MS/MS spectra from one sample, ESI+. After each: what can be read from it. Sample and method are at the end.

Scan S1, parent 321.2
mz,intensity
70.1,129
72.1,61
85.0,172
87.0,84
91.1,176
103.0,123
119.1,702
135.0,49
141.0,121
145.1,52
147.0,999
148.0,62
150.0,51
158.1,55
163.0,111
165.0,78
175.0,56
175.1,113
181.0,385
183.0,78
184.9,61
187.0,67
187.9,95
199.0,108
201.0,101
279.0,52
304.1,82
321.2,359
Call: Ion formula probably C20H21N2O2+. Observed at 115 s.
Chance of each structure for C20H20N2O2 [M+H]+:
- 8% Cc1ccc2[nH]cc(CCNC(=O)C=Cc3ccc(O)cc3)c2c1
- 4% O=C(C=Cc1ccc(O)cc1)NCCCc1c[nH]c2ccccc12 (in silico)
- 88% something else

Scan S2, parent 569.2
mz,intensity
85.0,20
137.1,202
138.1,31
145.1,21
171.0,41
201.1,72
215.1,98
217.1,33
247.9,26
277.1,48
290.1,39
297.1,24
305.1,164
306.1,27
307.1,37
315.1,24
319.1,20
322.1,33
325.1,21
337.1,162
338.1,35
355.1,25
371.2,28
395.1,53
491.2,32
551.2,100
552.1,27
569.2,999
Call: Likely COc1cc(C2Oc3c(OC)cc(C=CC(=O)OC4CC(O)(C(=O)O)CC(O)C4O)cc3C2CO)ccc1O (C27H30O12, [M+Na]+). Observed at 149 s.
Chance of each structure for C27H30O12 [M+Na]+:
- 73% COc1cc(C2Oc3c(OC)cc(C=CC(=O)OC4CC(O)(C(=O)O)CC(O)C4O)cc3C2CO)ccc1O
- 9% COc1cc(C2Oc3c(OC)cc(C=CC(=O)OC4C(O)CC(O)(C(=O)O)CC4O)cc3C2CO)ccc1O
- 18% something else

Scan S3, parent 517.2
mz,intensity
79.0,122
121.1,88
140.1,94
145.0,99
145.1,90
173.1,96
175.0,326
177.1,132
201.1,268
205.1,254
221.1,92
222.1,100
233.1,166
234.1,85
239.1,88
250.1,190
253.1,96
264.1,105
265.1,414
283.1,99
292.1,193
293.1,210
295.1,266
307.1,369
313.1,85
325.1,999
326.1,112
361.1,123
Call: Ion formula probably C26H29O11+. Observed at 151 s.

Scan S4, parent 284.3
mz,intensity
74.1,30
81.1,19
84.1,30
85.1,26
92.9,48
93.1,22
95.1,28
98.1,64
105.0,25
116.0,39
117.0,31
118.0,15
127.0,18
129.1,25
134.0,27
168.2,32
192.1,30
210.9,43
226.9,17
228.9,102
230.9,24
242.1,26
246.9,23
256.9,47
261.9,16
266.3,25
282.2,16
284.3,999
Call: Ion formula probably C18H38NO+. Observed at 315 s.

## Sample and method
Mass spectrometer: Maxis II HD Bruker q-TOF
Sample: run type: standard
Dataset: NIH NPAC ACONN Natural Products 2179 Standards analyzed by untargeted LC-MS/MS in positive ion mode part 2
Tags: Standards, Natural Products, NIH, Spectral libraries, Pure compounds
